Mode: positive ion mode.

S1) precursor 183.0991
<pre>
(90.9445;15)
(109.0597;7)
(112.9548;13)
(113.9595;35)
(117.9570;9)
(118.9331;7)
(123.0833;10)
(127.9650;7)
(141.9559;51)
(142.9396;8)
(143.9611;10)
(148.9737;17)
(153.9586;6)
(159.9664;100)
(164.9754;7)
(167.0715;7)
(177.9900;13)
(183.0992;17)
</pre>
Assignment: Reads as inorganic or metal-containing ion. Estimated probability 0.80. Retention time: 0.1 min.

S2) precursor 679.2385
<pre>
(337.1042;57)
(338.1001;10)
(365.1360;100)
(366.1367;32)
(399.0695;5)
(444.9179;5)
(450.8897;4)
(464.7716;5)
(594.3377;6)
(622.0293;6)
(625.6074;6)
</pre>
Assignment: Formula candidates: C36H39O13+ 0.25. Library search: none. Retention time: 0.2 min.

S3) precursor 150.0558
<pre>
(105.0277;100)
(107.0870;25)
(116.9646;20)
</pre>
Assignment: Ion formula probably C8H8NO2+. A better scan would help confirm this. Retention time: 0.3 min.

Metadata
MS platform: maXis
Study design: Pilot drug metabolism study in healthy human volunteers who received drugs used for CYP phenotype measurement. Urine, fecal and skin samples were collected and analysed by LC-MS, with blood samples at timed points after dosing.
Run type: blank
Dataset: DrugMetabolism
Tags: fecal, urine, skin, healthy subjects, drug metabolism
